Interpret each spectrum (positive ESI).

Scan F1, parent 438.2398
strong, >30%	86.0982; 120.0819 [C8H10N+]; 147.0453 [C9H7O2+]; 204.1024 [C12H14NO2+]; 275.1775 [C16H23N2O2+]; 292.2022 [C16H26N3O2+]
medium, 10-30%	110.0716 [C5H8N3+]; 121.0850; 130.0665 [C9H8N+]; 136.0769 [C8H10NO+]; 143.1190 [C7H15N2O+]; 156.0778 [C6H10N3O2+]; 173.1297 [C8H17N2O2+]; 177.1063; 185.1655 [C10H21N2O+]; 201.1247 [C9H17N2O3+]; 203.1184 [C12H15N2O+]; 225.1242 [C11H17N2O3+]
weak, <10%	70.0653 [C4H8N+]; 72.0792; 84.0448 [C4H6NO+]; 116.0699; 129.1015; 130.0877 [C6H12NO2+]; 148.0488; 148.0766 [C9H10NO+]; 166.0902; 167.0678; 171.1141 [C8H15N2O2+]; 177.0576; 221.1285 [C12H17N2O2+]; 223.1129 [C16H15O+]; 224.0917 [C11H14NO4+]; 231.1148 [C13H15N2O2+]; 280.1694 [C19H22NO+]; 324.1873
Call: Tentatively Dicoumaroyl Spermidine, O=C(C=Cc1ccc(O)cc1)NCCCCNCCCNC(=O)C=Cc1ccc(O)cc1 (C25H31N3O4, [M+H]+). tR 3.3 min.
Candidates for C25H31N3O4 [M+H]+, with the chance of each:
Dicoumaroyl Spermidine, O=C(C=Cc1ccc(O)cc1)NCCCCNCCCNC(=O)C=Cc1ccc(O)cc1: 56%
O=C1CC(c2ccc(O)cc2)NCCCN(C(=O)C=Cc2ccc(O)cc2)CCCCN1: 14%
other: 30%

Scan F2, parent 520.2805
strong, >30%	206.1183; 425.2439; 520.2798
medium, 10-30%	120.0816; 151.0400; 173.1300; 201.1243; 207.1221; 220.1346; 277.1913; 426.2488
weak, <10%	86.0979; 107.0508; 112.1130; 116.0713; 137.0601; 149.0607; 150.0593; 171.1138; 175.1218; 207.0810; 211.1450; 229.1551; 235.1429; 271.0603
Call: Small ions: 120.0816 C8H10N+, 112.1130 C7H14N+. tR 3.3 min.

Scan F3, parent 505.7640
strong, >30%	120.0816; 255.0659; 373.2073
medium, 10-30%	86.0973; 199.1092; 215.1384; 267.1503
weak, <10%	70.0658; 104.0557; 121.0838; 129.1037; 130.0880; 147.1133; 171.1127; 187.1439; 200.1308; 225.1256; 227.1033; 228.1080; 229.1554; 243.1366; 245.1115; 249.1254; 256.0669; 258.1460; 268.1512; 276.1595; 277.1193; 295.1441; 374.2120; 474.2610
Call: Small ions: 147.1133 C6H15N2O2+, 129.1037 C6H13N2O+, 120.0816 C8H10N+, 86.0973 C5H12N+. Possible markers: 120.0816 (phenylalanine immonium). tR 3.4 min.

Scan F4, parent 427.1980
strong, >30%	120.0817 [C8H10N+]; 130.0658 [C9H8N+]; 175.0869 [C10H11N2O+]; 234.1249 [C12H16N3O2+]
medium, 10-30%	172.0757 [C11H10NO+]; 200.0718 [C12H10NO2+]; 216.1233 [C10H18NO4+]; 217.0984 [C12H13N2O2+]
weak, <10%	87.0560; 103.0546; 121.0853; 131.0678; 136.0758; 144.0815; 146.0608; 166.0867 [C9H12NO2+]; 176.0908; 189.1040 [C11H13N2O+]; 204.0683; 235.1282; 273.1240; 313.1550 [C18H21N2O3+]; 351.1333; 393.1422
Call: Likely Asn-Phe-Phe, NC(=O)CC(N)C(=O)NC(Cc1ccccc1)C(=O)NC(Cc1ccccc1)C(=O)O or a close isomer (C22H26N4O5, [M+H]+). Class: Polypeptides. tR 3.4 min.
Candidates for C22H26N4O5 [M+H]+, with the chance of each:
Asn-Phe-Phe, NC(=O)CC(N)C(=O)NC(Cc1ccccc1)C(=O)NC(Cc1ccccc1)C(=O)O: 76%
other: 24%

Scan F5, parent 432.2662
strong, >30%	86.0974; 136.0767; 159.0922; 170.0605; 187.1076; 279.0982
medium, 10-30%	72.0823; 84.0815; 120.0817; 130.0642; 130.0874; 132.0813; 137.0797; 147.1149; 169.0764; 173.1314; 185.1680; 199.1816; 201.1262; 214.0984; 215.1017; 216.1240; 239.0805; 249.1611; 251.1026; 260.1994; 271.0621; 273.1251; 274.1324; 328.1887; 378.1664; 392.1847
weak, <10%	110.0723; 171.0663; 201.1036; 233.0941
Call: Small ions: 159.0922 C10H11N2+, 136.0767 C8H10NO+, 132.0813 C9H10N+, 130.0874 C6H12NO2+, 120.0817 C8H10N+, 86.0974 C5H12N+, 84.0815 C5H10N+. Possible markers: 159.0922 (tryptophan immonium), 136.0767 (tyrosine immonium), 120.0817 (phenylalanine immonium). tR 3.4 min.

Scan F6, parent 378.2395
strong, >30%	72.0816 [C4H10N+]; 86.0973 [C5H12N+]; 120.0819 [C8H10N+]; 185.1657 [C10H21N2O+]
medium, 10-30%	147.1183 [C11H15+]; 166.0879 [C9H12NO2+]; 193.1230 [C12H17O2+]; 213.1611 [C11H21N2O2+]; 217.1381; 219.1478; 279.1705 [C15H23N2O3+]
weak, <10%	81.0690; 103.0549 [C8H7+]; 104.0531; 110.0713 [C5H8N3+]; 121.0849; 132.0802; 135.0435; 137.0226; 143.1182; 147.0780 [C5H11N2O3+]; 149.0632; 164.1121; 167.0725; 172.1160; 186.1684; 195.0671; 205.1338 [C12H17N2O+]; 229.1574; 233.1621; 263.1400 [C14H19N2O3+]; 280.1690; 363.2187
Call: Tentatively Val-Ile-Phe, CCC(C)C(NC(=O)C(N)C(C)C)C(=O)NC(Cc1ccccc1)C(=O)O or a related isomer (C20H31N3O4, [M+H]+). tR 3.4 min.
Candidates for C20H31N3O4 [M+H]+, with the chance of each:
Val-Leu-Phe, CC(C)CC(NC(=O)C(N)C(C)C)C(=O)NC(Cc1ccccc1)C(=O)O: 19%
Val-Ile-Phe, CCC(C)C(NC(=O)C(N)C(C)C)C(=O)NC(Cc1ccccc1)C(=O)O: 8%
other: 73%

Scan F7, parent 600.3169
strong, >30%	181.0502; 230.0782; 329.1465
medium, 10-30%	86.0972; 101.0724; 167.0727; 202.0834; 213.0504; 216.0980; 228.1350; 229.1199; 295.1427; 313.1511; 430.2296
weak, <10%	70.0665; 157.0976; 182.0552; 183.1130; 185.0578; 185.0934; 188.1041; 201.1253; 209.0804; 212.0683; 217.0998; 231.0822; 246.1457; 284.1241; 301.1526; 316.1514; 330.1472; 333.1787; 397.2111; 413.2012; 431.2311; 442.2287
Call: Small ions: 101.0724 C4H9N2O+, 86.0972 C5H12N+. Possible markers: 86.0972 (leucine or isoleucine immonium). tR 3.5 min.

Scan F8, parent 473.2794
strong, >30%	86.0979; 120.0812 [C8H10N+]; 172.1157 [C9H18NS+]; 187.1453 [C9H19N2O2+]; 217.1371 [C10H21N2OS+]; 229.1549 [C11H21N2O3+]
medium, 10-30%	70.0674; 104.0528 [C4H10NS+]; 110.0733; 131.0857 [C10H11+]; 132.1035 [C6H14NO2+]; 143.1179 [C7H15N2O+]; 159.0918 [C10H11N2+]; 175.1180; 183.1136 [C9H15N2O2+]; 197.1284 [C10H17N2O2+]; 200.1387; 201.1254 [C9H17N2O3+]; 211.1092 [C10H15N2O3+]; 215.1389; 230.1572; 233.1481; 245.1327; 263.1395 [C14H19N2O3+]
weak, <10%	116.0707 [C5H10NO2+]; 133.1006; 136.0758 [C8H10NO+]; 169.1327; 171.0795; 185.1666 [C10H21N2O+]; 218.1408; 228.1313; 271.0587; 313.1565 [C10H25N4O5S+]; 324.2190 [C18H30NO4+]; 328.2210
Call: Likely formula C22H40N4O5S ([M+H]+, ion C22H41N4O5S+). tR 3.5 min.

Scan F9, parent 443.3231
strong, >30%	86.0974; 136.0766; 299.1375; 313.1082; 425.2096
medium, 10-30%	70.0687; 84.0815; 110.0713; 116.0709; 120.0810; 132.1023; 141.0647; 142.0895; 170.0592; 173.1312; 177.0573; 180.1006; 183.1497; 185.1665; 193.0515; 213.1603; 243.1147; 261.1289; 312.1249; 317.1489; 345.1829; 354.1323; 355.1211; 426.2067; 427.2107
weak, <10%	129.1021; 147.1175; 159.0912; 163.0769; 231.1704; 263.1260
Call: Small ions: 147.1175 C11H15+, 136.0766 C8H10NO+, 120.0810 C8H10N+, 116.0709 C5H10NO2+, 110.0713 C5H8N3+, 86.0974 C5H12N+, 84.0815 C5H10N+. Possible markers: 136.0766 (tyrosine immonium), 120.0810 (phenylalanine immonium), 110.0713 (histidine immonium). tR 3.5 min.

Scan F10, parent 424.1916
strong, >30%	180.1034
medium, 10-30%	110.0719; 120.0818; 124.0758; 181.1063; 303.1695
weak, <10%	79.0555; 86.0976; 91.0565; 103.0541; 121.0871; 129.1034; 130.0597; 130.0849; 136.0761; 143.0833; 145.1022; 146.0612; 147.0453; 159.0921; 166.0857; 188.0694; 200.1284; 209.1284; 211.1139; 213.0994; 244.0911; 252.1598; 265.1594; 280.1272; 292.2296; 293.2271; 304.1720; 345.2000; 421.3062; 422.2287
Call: Small ions: 159.0921 C10H11N2+, 129.1034 C6H13N2O+, 120.0818 C8H10N+, 86.0976 C5H12N+. Possible markers: 120.0818 (phenylalanine immonium). tR 3.6 min.

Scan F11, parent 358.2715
strong, >30%	86.0973 [C5H12N+]
medium, 10-30%	110.0727 [C5H8N3+]; 120.0816 [C8H10N+]; 181.0514 [C9H9O4+]; 199.1812 [C11H23N2O+]
weak, <10%	87.1011; 121.0808; 136.0754; 137.0573 [C3H9N2O4+]; 137.0955; 141.0717; 146.0635; 149.0957; 152.0910; 159.1172 [C12H15+]; 166.0597; 170.0600 [C11H8NO+]; 172.0790; 178.0840 [C5H12N3O4+]; 200.1863; 227.1755 [C12H23N2O2+]; 229.1162; 237.0923; 245.1873 [C12H25N2O3+]; 280.1352; 301.0749; 323.0604; 341.0631
Call: Tentatively Leu-Leu-Ile, CCC(C)C(NC(=O)C(CC(C)C)NC(=O)C(N)CC(C)C)C(=O)O or a related isomer (C18H35N3O4, [M+H]+). tR 3.6 min.
Candidates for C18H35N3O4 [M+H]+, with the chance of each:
Leu-leu-leu, CC(C)CC(N)C(=O)NC(CC(C)C)C(=O)NC(CC(C)C)C(=O)O: 13%
Leu-Leu-Ile, CCC(C)C(NC(=O)C(CC(C)C)NC(=O)C(N)CC(C)C)C(=O)O: 4%
Ile-Ile-Ile, CCC(C)C(N)C(=O)NC(C(=O)NC(C(=O)O)C(C)CC)C(C)CC: 3%
other: 80%

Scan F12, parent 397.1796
strong, >30%	234.1495 [C14H20NO2+]
medium, 10-30%	148.0766 [C9H10NO+]; 176.1075 [C11H14NO+]; 192.1388 [C12H18NO+]; 216.1389 [C14H18NO+]; 235.1527
weak, <10%	190.1237; 317.0400
Call: Best ion formula, uncertain: C19H29N2O5S+. tR 3.6 min.

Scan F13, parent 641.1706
strong, >30%	181.0504 [C9H9O4+]
medium, 10-30%	167.0711 [C9H11O3+]; 209.0817 [C11H13O4+]
weak, <10%	168.0742; 182.0539; 210.0855; 331.0823 [C17H15O7+]
Call: Best ion formula, uncertain: C28H33O17+. tR 3.6 min.

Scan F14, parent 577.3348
strong, >30%	120.0816 [C8H10N+]; 143.1189 [C7H15N2O+]; 171.1139 [C8H15N2O2+]; 177.1026 [C10H13N2O+]; 276.1354 [C14H18N3O3+]; 279.1708 [C15H23N2O3+]
medium, 10-30%	121.0851; 151.0397 [C8H7O3+]; 205.0982 [C11H13N2O2+]; 242.1506 [C11H20N3O3+]; 245.1663 [C15H21N2O+]; 273.1590; 299.1718 [C13H23N4O4+]; 347.1719 [C17H23N4O4+]; 407.2282 [C15H31N6O7+]; 418.2456 [C21H32N5O4+]
weak, <10%	86.0985; 132.1034 [C6H14NO2+]; 144.1206; 172.1162; 178.1064; 179.0717 [C10H11O3+]; 183.1136 [C9H15N2O2+]; 200.1040 [C8H14N3O3+]; 228.1352 [C10H18N3O3+]; 248.1398 [C13H18N3O2+]; 256.1306 [C11H18N3O4+]; 271.1769 [C12H23N4O3+]; 277.1397; 280.1748; 300.1771; 319.1798; 336.1929 [C17H26N3O4+]; 344.1959; 401.2218; 446.2416 [C22H32N5O5+]
Call: Likely formula C28H44N6O7 ([M+H]+, ion C28H45N6O7+). tR 3.7 min.

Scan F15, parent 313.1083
strong, >30%	221.0976 [C16H13O+]; 225.0909 [C15H13O2+]; 249.0918 [C17H13O2+]; 267.1031 [C17H15O3+]; 277.0859 [C18H13O3+]; 295.0983 [C18H15O4+]
medium, 10-30%	107.0497 [C7H7O+]; 110.0720; 173.0603 [C11H9O2+]; 207.0823 [C15H11O+]; 210.0673; 211.0737; 222.1022; 239.1095; 250.0972; 253.0855; 268.1086; 271.0979 [C16H15O4+]; 278.0928
weak, <10%	105.0711 [C8H9+]; 120.0829; 121.0668; 135.0824; 145.0652 [C10H9O+]; 155.0605; 156.0766; 167.0839; 178.0782; 179.0809; 197.0589; 197.0933; 203.0873 [C16H11+]; 206.0717; 231.0782; 257.0827 [C15H13O4+]; 259.0737
Call: Likely formula C18H16O5 ([M+H]+, ion C18H17O5+). tR 3.7 min.

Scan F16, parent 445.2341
strong, >30%	137.0605 [C8H9O2+]; 250.1447 [C14H20NO3+]; 267.1711 [C14H23N2O3+]
medium, 10-30%	179.0710 [C10H11O3+]; 251.1482; 268.1743
weak, <10%	72.0820 [C4H10N+]; 138.0641; 445.2337 [C24H33N2O6+ (precursor)]
Call: Tentatively JBIR-94, COc1cc(CCC(=O)NCCCCNC(=O)CCc2ccc(O)c(OC)c2)ccc1O (C24H32N2O6, [M+H]+). tR 3.7 min.
Candidates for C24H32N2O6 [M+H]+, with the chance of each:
JBIR-94, COc1cc(CCC(=O)NCCCCNC(=O)CCc2ccc(O)c(OC)c2)ccc1O: 69%
other: 31%

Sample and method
Sample origin: Mus musculus
MS platform: maXis
Study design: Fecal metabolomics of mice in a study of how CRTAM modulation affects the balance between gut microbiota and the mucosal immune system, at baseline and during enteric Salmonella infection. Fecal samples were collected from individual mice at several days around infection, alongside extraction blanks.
Sample metadata: treatment: Salmonella infection; time: day 11; material: feces; sex: male; extract: 50% methanol; health: unhealthy (Salmonella infected); method: C18 reverse phase, positive ESI, Bruker maXis Impact
Title: SEED - Mouse Fecal Samples
